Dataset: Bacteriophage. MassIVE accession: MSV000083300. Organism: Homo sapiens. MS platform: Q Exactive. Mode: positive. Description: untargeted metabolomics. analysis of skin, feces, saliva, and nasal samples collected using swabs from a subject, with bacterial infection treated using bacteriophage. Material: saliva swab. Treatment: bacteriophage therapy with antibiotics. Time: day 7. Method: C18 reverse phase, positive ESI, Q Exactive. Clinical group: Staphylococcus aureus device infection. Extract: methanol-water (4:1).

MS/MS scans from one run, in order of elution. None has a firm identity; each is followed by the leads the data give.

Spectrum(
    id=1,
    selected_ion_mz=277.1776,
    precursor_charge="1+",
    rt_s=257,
    ions={55.0548: (0.02, "C4H7+"), 67.0546: (0.04, "C5H7+"), 69.0703: (0.02, "C5H9+"), 71.0859: (0.02, "C5H11+"), 79.0544: (0.04, "C6H7+"), 81.0701: (0.06, "C6H9+"), 91.0542: (0.02, "C7H7+"), 93.0700: (0.08, "C7H9+"), 95.0856: (0.06, "C7H11+"), 99.0442: (0.03, "C5H7O2+"), 99.0806: (0.02, "C6H11O+"), 105.0699: (0.02, "C8H9+"), 107.0856: (0.07, "C8H11+"), 109.1013: (0.04, "C8H13+"), 119.0856: (0.03, "C9H11+"), 121.1012: (0.07, "C9H13+"), 123.0803: (0.02, "C8H11O+"), 125.0961: (0.05, "C8H13O+"), 133.1012: (0.03, "C10H13+"), 135.1168: (0.10, "C10H15+"), 137.0963: (0.02, "C9H13O+"), 145.1012: (0.02, "C11H13+"), 147.1169: (0.03, "C11H15+"), 149.1325: (0.07, "C11H17+"), 161.1326: (0.02, "C12H17+"), 241.1948: 0.02, 259.2060: 0.03, 277.1777: (1.00, "C15H26NaO3+ precursor")}
)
Best ion formula, uncertain: C15H26NaO3+. This scan alone may not settle the call. Estimated probability 0.73.

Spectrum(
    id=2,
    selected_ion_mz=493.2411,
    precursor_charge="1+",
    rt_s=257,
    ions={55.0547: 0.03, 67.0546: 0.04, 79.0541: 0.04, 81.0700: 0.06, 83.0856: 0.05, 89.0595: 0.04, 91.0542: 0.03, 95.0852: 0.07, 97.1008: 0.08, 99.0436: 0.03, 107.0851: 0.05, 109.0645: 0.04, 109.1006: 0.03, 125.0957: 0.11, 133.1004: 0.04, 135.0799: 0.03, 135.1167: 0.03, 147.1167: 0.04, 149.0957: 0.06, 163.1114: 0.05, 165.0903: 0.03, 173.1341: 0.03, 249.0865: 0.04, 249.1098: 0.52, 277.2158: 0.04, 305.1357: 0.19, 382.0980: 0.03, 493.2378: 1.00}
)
Small ions: 147.1167 C11H15+, 135.1167 C10H15+, 109.1006 C8H13+, 107.0851 C8H11+, 97.1008 C7H13+, 95.0852 C7H11+, 91.0542 C7H7+, 89.0595 C4H9O2+, 83.0856 C6H11+, 81.0700 C6H9+, 79.0541 C6H7+, 67.0546 C5H7+, 55.0547 C4H7+. Candidate ion formulas, none certain: C24H38NaO9+, score 0.26.

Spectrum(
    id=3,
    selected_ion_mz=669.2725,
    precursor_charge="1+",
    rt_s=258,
    ions={67.0546: (0.18, "C5H7+"), 79.0544: (0.16, "C6H7+"), 81.0702: (0.12, "C6H9+"), 83.0493: (0.14, "C5H7O+"), 91.0544: (0.22, "C7H7+"), 93.0699: (0.16, "C7H9+"), 95.0493: (0.46, "C6H7O+"), 105.0700: (0.19, "C8H9+"), 117.0701: (0.19, "C9H9+"), 119.0857: (0.11, "C9H11+"), 129.0697: (0.19, "C10H9+"), 131.0854: (0.20, "C10H11+"), 141.0699: (0.31, "C11H9+"), 143.0856: (0.27, "C11H11+"), 157.1013: (0.14, "C12H13+"), 167.0856: (0.13, "C13H11+"), 169.1013: (1.00, "C13H13+"), 181.1012: (0.13, "C14H13+"), 185.1327: (0.16, "C14H17+"), 209.1327: (0.13, "C16H17+"), 227.1434: (0.71, "C16H19O+"), 309.1465: (0.17, "C18H22NaO3+"), 369.1674: (0.19, "C20H26NaO5+"), 429.1886: (0.26, "C22H30NaO7+"), 489.2084: (0.29, "C24H34NaO9+"), 549.2312: 0.35, 609.2519: (0.37, "C28H42NaO13+"), 669.2725: (0.59, "C30H46NaO15+ precursor")}
)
C30H46NaO15+; most likely C30H46O15 as [M+Na]+. No structure assigned. Another ion of the same compound would help confirm this. Estimated probability 0.84.

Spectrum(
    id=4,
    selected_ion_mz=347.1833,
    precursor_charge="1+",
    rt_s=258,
    ions={67.0547: (0.02, "C5H7+"), 71.0861: (0.02, "C5H11+"), 81.0701: (0.03, "C6H9+"), 91.0544: (0.02, "C7H7+"), 93.0700: (0.03, "C7H9+"), 95.0490: (0.02, "C6H7O+"), 95.0855: (0.03, "C7H11+"), 105.0334: (0.07, "C7H5O+"), 105.0697: (0.02, "C8H9+"), 107.0857: (0.03, "C8H11+"), 109.1015: (0.03, "C8H13+"), 111.0804: (0.02, "C7H11O+"), 117.0700: (0.02, "C9H9+"), 119.0857: (0.04, "C9H11+"), 121.1012: (0.03, "C9H13+"), 123.0803: (0.03, "C8H11O+"), 127.1123: (0.02, "C8H15O+"), 137.0233: (0.04, "C7H5O3+"), 145.1011: (0.02, "C11H13+"), 147.1167: (0.02, "C11H15+"), 149.0599: (0.17, "C9H9O2+"), 149.0964: (0.03, "C10H13O+"), 159.1169: (0.03, "C12H15+"), 169.1013: (0.04, "C13H13+"), 181.0492: (0.06, "C9H9O4+"), 329.1727: (0.05, "C18H26NaO4+"), 329.2103: 0.03, 347.1829: (1.00, "C18H28NaO5+ precursor")}
)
C18H28NaO5+; most likely C18H28O5 as [M+Na]+. No structure assigned. Estimated probability 0.75.

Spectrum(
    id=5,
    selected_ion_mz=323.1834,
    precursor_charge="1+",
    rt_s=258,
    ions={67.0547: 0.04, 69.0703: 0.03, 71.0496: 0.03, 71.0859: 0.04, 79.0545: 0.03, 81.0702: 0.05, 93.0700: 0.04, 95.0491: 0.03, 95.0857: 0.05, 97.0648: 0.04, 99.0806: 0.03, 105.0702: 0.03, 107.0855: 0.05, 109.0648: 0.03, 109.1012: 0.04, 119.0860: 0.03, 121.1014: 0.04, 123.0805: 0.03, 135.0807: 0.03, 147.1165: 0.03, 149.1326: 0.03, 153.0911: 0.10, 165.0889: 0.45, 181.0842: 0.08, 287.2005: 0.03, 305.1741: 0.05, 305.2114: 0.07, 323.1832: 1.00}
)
Mass differences fit H2O to 305.1741. Small ions: 149.1326 C11H17+, 147.1165 C11H15+, 123.0805 C8H11O+, 121.1014 C9H13+, 119.0860 C9H11+, 109.1012 C8H13+, 109.0648 C7H9O+, 107.0855 C8H11+, 105.0702 C8H9+, 99.0806 C6H11O+, 97.0648 C6H9O+, 95.0857 C7H11+, 95.0491 C6H7O+, 93.0700 C7H9+, 81.0702 C6H9+, 79.0545 C6H7+, 71.0859 C5H11+, 71.0496 C4H7O+, 69.0703 C5H9+, 67.0547 C5H7+. Candidate ion formulas, none certain: C16H28NaO5+, score 0.37.

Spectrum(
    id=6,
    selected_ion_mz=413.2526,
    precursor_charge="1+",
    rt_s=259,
    ions={55.0548: (0.19, "C4H7+"), 59.0495: (0.08, "C3H7O+"), 67.0546: (0.33, "C5H7+"), 69.0338: (0.06, "C4H5O+"), 71.0494: (0.09, "C4H7O+"), 79.0543: (0.08, "C6H7+"), 81.0701: (0.59, "C6H9+"), 83.0858: (0.45, "C6H11+"), 93.0700: (0.25, "C7H9+"), 95.0856: (0.14, "C7H11+"), 97.1013: (0.84, "C7H13+"), 105.0697: (0.07, "C8H9+"), 107.0856: (0.26, "C8H11+"), 109.1014: (0.15, "C8H13+"), 111.0801: (0.10, "C7H11O+"), 123.0804: (0.07, "C8H11O+"), 123.1168: (1.00, "C9H15+"), 125.0962: (0.99, "C8H13O+"), 133.1011: (0.43, "C10H13+"), 135.0802: (0.09, "C9H11O+"), 141.1271: (0.07, "C9H17O+"), 151.1117: (0.10, "C10H15O+"), 169.1218: (0.07, "C10H17O2+"), 171.1009: (0.13, "C9H15O3+"), 187.1330: (0.45, "C10H19O3+"), 189.1121: (0.57, "C9H17O4+"), 227.1278: (0.33, "C12H19O4+"), 413.2523: (0.89, "C22H37O7+ precursor")}
)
Best ion formula, uncertain: C22H37O7+. Estimated probability 0.56.

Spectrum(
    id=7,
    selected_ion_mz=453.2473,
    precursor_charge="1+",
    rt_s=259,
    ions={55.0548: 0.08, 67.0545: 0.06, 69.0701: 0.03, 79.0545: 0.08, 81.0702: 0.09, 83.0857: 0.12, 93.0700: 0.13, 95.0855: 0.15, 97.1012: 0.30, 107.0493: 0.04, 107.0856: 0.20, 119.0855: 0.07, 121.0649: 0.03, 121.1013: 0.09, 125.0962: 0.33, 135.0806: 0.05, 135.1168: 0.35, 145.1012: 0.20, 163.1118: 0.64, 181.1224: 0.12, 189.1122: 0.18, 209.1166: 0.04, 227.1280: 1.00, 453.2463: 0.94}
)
The ion at 227.1280 would be the monomer if this is a proton-bound dimer. Small ions: 163.1118 C11H15O+, 145.1012 C11H13+, 135.1168 C10H15+, 125.0962 C8H13O+, 121.1013 C9H13+, 119.0855 C9H11+, 107.0856 C8H11+, 97.1012 C7H13+, 95.0855 C7H11+, 93.0700 C7H9+, 83.0857 C6H11+, 81.0702 C6H9+, 79.0545 C6H7+, 67.0545 C5H7+, 55.0548 C4H7+. Candidate ion formulas, none certain: C24H37O8+, score 0.43.

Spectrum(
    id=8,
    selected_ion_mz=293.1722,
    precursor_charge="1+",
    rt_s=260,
    ions={55.0548: (0.09, "C4H7+"), 67.0547: (0.12, "C5H7+"), 69.0702: (0.09, "C5H9+"), 81.0701: (0.19, "C6H9+"), 83.0855: (0.09, "C6H11+"), 91.0542: (0.12, "C7H7+"), 93.0700: (0.63, "C7H9+"), 95.0492: (0.15, "C6H7O+"), 95.0856: (0.15, "C7H11+"), 99.0803: (0.09, "C6H11O+"), 105.0699: (0.10, "C8H9+"), 107.0856: (0.15, "C8H11+"), 111.0805: (0.22, "C7H11O+"), 119.0857: (0.08, "C9H11+"), 121.1009: (0.08, "C9H13+"), 123.0417: (0.81, "C5H8NaO2+"), 125.0961: (0.12, "C8H13O+"), 133.1013: (0.08, "C10H13+"), 137.0962: (0.08, "C9H13O+"), 149.0961: (0.15, "C10H13O+"), 151.1119: (0.17, "C10H15O+"), 163.1118: (0.08, "C11H15O+"), 165.0888: (0.12, "C8H14NaO2+"), 177.1278: (0.08, "C12H17O+"), 183.0994: (0.29, "C8H16NaO3+"), 235.1307: (0.21, "C12H20NaO3+"), 275.2006: 0.34, 293.1727: (1.00, "C15H26NaO4+ precursor")}
)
Best ion formula, uncertain: C15H26NaO4+. This spectrum alone may not be enough to confirm it. Estimated probability 0.67.
